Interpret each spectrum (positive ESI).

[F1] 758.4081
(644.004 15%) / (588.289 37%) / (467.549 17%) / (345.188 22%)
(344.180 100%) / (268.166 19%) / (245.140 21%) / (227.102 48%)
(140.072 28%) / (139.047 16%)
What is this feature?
Small ions: 140.072 C7H10NO2+. Candidate ion formulas, none certain: C41H60NO12+ 0.09. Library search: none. Retention time: 209 s.

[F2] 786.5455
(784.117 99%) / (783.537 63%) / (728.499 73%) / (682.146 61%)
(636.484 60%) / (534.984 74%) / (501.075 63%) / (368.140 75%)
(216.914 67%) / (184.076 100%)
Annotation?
Tentative composition C44H78NNaO7P+. Another ion of the same compound would help confirm this. Retention time: 525 s.

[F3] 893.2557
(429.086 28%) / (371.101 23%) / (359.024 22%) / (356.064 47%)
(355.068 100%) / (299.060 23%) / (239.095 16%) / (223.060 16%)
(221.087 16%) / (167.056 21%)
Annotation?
Likely siloxane background ion. Retention time: 570 s.

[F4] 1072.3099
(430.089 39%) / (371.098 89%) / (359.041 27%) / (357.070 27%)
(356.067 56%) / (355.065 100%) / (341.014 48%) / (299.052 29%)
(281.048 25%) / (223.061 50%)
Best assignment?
Likely siloxane background ion. A better scan would help confirm this. Retention time: 675 s.

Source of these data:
Mass spectrometer: maXis
Study design: Oculina patagonica corals and the pathogens Vibrio mediterranei and Vibrio coralliilyticus were studied alone and together, in petri-dish cultures and in coral experiments at 20 and 28 °C. Corals were uninfected, infected, or exposed to vibrios enclosed in dialysis membranes. The aim was to see how Vibrio competition changes coral metabolomes.
Method: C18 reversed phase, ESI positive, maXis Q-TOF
Run type: blank
Project: Metabolomes from O. patagonica - V. mediterranei - V. coralliilyticus co-cultures
